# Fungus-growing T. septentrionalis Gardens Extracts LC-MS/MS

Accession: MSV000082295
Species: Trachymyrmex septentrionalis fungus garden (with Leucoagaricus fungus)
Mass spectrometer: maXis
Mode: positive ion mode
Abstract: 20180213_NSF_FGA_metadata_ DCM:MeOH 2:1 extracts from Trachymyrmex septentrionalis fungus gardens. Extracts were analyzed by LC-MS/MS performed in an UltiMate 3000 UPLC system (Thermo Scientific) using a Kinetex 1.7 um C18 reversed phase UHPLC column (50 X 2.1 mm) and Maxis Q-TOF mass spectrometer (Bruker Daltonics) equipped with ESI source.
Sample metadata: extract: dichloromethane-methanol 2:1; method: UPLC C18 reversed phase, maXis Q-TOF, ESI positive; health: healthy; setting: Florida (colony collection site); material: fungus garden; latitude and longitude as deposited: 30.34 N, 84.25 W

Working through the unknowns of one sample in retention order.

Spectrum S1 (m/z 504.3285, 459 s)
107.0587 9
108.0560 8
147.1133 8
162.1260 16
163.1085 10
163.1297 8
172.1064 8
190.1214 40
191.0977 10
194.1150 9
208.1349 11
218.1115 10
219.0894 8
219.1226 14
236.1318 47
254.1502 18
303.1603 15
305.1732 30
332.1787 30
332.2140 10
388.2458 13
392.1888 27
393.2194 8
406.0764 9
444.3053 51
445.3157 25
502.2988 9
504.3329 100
C27H47NNaO6+; most likely C27H47NO6 as [M+Na]+. No structure assigned. A better scan would help confirm this. (p = 0.87).
Peak formulas, by exact mass: 108.0560: C7H8O+• | 162.1260: C9H17NNa+ | 163.1085: C9H16NaO+ | 194.1150: C9H17NNaO2+ | 208.1349: C12H18NO2+ | 219.0894: C12H13NO3+• | 219.1226: C10H19O5+ | 254.1502: C15H21NNaO+ | 388.2458: C21H35NNaO4+ | 444.3053: C25H43NNaO4+ (C2H4O2 lost) | 504.3329: C27H47NNaO6+ (precursor)

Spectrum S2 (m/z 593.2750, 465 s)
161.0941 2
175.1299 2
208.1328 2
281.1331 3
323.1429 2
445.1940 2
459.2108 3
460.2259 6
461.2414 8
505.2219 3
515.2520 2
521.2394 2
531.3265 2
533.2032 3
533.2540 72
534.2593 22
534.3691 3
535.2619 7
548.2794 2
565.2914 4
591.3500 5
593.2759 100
Tentative composition C35H37N4O5+. (p = 0.54).
Peak formulas, by exact mass: 459.2108: C31H27N2O2+ | 461.2414: C28H33N2O4+ | 505.2219: C31H29N4O3+ (C4H8O2 lost) | 533.2540: C33H33N4O3+ (C2H4O2 lost) | 593.2759: C35H37N4O5+ (precursor)

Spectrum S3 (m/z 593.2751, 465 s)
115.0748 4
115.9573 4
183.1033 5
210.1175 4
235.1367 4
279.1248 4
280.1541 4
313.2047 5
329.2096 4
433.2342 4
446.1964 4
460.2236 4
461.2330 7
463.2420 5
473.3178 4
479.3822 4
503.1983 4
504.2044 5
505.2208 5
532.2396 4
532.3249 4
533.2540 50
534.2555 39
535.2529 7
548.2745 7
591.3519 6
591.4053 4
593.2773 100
Precursor loses C2H4O2 to 533.2540, C5H8O4 to 461.2330.

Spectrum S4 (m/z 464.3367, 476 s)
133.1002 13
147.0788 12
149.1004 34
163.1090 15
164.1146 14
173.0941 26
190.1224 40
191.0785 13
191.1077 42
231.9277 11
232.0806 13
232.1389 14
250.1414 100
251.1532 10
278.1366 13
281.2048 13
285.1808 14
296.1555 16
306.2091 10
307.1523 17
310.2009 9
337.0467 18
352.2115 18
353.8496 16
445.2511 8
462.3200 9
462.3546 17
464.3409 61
Tentative composition C27H46NO5+.

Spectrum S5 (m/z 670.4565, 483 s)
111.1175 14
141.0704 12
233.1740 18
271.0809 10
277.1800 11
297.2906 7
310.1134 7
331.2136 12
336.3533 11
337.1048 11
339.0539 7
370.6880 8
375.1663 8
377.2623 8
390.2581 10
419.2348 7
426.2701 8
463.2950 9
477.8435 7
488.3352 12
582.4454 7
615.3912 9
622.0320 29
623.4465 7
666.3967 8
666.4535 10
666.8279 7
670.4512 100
By mass alone: 141.0704 C11H9+, 111.1175 C8H15+.

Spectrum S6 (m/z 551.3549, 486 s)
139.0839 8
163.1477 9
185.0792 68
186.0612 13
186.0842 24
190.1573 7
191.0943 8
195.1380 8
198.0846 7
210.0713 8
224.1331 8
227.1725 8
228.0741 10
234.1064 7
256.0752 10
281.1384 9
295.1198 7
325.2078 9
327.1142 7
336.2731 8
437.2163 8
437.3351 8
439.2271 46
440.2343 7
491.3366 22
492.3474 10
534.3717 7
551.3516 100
C29H52NaO8+; most likely C29H52O8 as [M+Na]+. No structure assigned. A better scan would help confirm this. (p = 0.79).
Peak formulas, by exact mass: 163.1477: C12H19+ | 185.0792: C7H14NaO4+ | 195.1380: C12H19O2+ | 295.1198: C15H19O6+ | 437.2163: C21H34NaO8+ | 439.2271: C21H36NaO8+ | 492.3474: C29H48O6+• | 551.3516: C29H52NaO8+ (precursor)

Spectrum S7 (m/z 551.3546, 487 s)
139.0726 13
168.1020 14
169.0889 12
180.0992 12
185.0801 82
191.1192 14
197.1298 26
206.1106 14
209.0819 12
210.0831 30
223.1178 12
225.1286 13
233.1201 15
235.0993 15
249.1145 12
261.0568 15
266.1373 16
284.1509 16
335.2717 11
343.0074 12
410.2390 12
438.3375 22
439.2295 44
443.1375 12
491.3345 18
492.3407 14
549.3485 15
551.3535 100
C29H52NaO8+; most likely C29H52O8 as [M+Na]+. No structure assigned. A better scan would help confirm this. (p = 0.79).
Peak formulas, by exact mass: 139.0726: C6H12NaO2+ | 185.0801: C9H13O4+ | 206.1106: C16H14+• | 209.0819: C11H13O4+ | 223.1178: C9H19O6+ | 225.1286: C16H17O+ | 438.3375: C26H46O5+• | 439.2295: C21H36NaO8+ | 491.3345: C27H48NaO6+ (C2H4O2 lost) | 551.3535: C29H52NaO8+ (precursor)

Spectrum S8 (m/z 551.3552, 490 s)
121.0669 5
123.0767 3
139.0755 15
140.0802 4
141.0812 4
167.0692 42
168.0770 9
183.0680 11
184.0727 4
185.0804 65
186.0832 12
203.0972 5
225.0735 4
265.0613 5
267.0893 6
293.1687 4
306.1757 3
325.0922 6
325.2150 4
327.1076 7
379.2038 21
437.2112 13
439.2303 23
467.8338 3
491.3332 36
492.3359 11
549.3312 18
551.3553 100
C29H52NaO8+; most likely C29H52O8 as [M+Na]+. No structure assigned. (p = 0.82).
Peak formulas, by exact mass: 139.0755: C8H11O2+ | 185.0804: C9H13O4+ | 225.0735: C9H14NaO5+ | 325.0922: C13H18NaO8+ | 327.1076: C13H20NaO8+ | 439.2303: C21H36NaO8+ | 491.3332: C27H48NaO6+ (C2H4O2 lost) | 551.3553: C29H52NaO8+ (precursor)

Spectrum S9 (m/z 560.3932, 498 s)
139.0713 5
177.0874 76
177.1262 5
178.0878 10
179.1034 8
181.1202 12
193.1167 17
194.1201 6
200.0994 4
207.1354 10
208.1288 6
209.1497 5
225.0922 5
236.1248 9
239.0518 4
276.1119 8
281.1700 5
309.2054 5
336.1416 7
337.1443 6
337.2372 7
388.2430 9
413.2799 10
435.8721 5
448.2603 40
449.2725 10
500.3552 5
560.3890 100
C31H55NNaO6+; most likely C31H55NO6 as [M+Na]+. No structure assigned. A better scan would help confirm this. (p = 0.76).
Peak formulas, by exact mass: 177.0874: C9H14NaO2+ | 179.1034: C9H16NaO2+ | 181.1202: C9H18NaO2+ | 207.1354: C11H20NaO2+ | 209.1497: C11H22NaO2+ | 225.0922: C15H13O2+ | 236.1248: C11H19NNaO3+ | 239.0518: C9H12NaO6+ | 336.1416: C15H23NNaO6+ | 449.2725: C23H40NNaO6+• | 560.3890: C31H55NNaO6+ (precursor)

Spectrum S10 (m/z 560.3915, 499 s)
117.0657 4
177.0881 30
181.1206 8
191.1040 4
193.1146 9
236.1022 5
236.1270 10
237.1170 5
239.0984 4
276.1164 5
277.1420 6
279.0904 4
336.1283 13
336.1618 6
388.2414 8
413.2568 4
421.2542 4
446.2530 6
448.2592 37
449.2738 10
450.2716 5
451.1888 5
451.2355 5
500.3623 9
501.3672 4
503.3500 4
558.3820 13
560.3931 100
Tentative composition C31H55NNaO6+. A better scan would help confirm this.

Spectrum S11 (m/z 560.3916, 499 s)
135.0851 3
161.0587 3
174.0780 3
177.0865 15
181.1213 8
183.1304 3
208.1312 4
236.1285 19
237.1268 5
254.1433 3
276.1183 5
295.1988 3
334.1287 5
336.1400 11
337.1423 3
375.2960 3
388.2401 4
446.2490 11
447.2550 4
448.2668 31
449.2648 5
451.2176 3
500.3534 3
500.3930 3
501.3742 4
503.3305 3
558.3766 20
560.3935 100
C31H55NNaO6+; most likely C31H55NO6 as [M+Na]+. No structure assigned. A better scan would help confirm this. (p = 0.78).
Peak formulas, by exact mass: 208.1312: C10H19NNaO2+ | 236.1285: C13H18NO3+ | 334.1287: C15H21NNaO6+ | 336.1400: C15H23NNaO6+ | 446.2490: C23H37NNaO6+ | 448.2668: C23H39NNaO6+ | 560.3935: C31H55NNaO6+ (precursor)

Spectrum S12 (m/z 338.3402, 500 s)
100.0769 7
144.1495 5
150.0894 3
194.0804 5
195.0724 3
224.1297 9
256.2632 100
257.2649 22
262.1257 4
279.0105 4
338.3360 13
C22H44NO+; most likely C22H43NO as [M+H]+. No structure assigned. A better scan would help confirm this. (p = 0.75).
Peak formulas, by exact mass: 100.0769: C5H10NO+ | 256.2632: C16H34NO+ (C6H10 lost)
Chance of each structure for C22H43NO [M+H]+: N-cyclohexylhexadecanamide, CCCCCCCCCCCCCCCC(=O)NC1CCCCC1 0.27 | none of these 0.73

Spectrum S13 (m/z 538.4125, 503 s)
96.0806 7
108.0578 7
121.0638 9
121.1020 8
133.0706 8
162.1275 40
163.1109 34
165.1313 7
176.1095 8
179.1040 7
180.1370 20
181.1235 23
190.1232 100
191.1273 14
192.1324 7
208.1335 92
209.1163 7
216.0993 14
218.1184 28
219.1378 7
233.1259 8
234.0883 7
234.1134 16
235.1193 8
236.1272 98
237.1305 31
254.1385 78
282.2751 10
Tentative composition C31H56NO6+. (p = 0.65).
Peak formulas, by exact mass: 96.0806: C6H10N+ | 121.0638: C8H9O+ | 121.1020: C9H13+ | 162.1275: C11H16N+ | 163.1109: C11H15O+ | 180.1370: C11H18NO+ | 181.1235: C11H17O2+ | 190.1232: C12H16NO+ | 208.1335: C12H18NO2+ | 209.1163: C12H17O3+ | 218.1184: C13H16NO2+ | 219.1378: C14H19O2+ | 234.1134: C13H16NO3+ | 236.1272: C13H18NO3+ | 254.1385: C13H20NO4+

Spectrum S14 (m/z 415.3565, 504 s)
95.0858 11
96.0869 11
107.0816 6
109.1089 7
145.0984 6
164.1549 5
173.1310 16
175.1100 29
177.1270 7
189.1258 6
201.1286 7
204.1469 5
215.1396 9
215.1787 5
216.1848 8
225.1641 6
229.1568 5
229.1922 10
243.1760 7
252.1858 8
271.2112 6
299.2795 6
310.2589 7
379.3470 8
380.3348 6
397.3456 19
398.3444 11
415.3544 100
Tentative composition C28H47O2+.

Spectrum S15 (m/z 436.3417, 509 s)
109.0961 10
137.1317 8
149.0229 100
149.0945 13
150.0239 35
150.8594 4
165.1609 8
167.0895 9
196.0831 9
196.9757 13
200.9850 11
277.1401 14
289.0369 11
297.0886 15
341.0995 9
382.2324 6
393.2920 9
Tentative composition C26H46NO4+. Some main peaks are unassigned, so the spectrum may be mixed.

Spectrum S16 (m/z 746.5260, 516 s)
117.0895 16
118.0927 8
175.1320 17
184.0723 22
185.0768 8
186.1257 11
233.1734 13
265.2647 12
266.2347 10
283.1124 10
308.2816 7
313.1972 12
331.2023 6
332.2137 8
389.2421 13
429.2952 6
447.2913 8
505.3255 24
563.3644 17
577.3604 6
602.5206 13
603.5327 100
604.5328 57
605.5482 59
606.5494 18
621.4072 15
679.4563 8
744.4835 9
Tentative composition C36H76NO14+. The call may need more than this one scan.

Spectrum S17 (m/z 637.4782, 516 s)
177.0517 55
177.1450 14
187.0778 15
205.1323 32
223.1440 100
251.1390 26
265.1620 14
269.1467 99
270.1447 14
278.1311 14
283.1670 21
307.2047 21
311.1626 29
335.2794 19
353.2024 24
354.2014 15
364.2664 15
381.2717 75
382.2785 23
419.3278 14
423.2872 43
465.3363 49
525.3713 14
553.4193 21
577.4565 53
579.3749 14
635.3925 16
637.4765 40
Precursor loses C2H4O2 to 577.4565. Candidate ion formulas, none certain: C36H65N2O7+ (86% of fragment height).

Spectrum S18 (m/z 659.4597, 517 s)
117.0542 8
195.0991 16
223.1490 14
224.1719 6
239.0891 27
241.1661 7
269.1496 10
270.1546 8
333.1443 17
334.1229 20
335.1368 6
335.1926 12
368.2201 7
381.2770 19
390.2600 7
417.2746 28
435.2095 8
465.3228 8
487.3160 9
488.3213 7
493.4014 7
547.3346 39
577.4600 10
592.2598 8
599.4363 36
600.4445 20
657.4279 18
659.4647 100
Tentative composition C36H64N2NaO7+. The call may need more than this one scan. (p = 0.59).
Peak formulas, by exact mass: 117.0542: C5H9O3+ | 223.1490: C17H19+ | 241.1661: C14H22N2Na+ | 270.1546: C10H24NO7+ | 335.1926: C16H28N2NaO4+ | 368.2201: C21H31NNaO3+ | 390.2600: C21H37NNaO4+ | 435.2095: C20H32N2NaO7+ | 487.3160: C26H44N2NaO5+ | 488.3213: C26H45N2NaO5+• | 547.3346: C28H48N2NaO7+ | 599.4363: C34H60N2NaO5+ (C2H4O2 lost) | 600.4445: C34H61N2NaO5+• | 659.4647: C36H64N2NaO7+ (precursor)

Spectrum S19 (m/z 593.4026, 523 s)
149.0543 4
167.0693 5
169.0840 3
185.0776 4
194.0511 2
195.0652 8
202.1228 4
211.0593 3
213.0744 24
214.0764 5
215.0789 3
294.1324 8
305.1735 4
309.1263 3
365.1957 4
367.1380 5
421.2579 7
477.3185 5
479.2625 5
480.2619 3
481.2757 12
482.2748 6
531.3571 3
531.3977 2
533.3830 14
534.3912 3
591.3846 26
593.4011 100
The ion is C32H58NaO8+. Likely class: Carboxylic acids and derivatives. (p = 0.93).
Peak formulas, by exact mass: 169.0840: C7H14NaO3+ | 185.0776: C7H14NaO4+ | 195.0652: C10H11O4+ | 365.1957: C18H30NaO6+ | 367.1380: C16H24NaO8+ | 421.2579: C22H38NaO6+ | 477.3185: C26H46NaO6+ | 479.2625: C24H40NaO8+ | 481.2757: C24H42NaO8+ | 593.4011: C32H58NaO8+ (precursor)
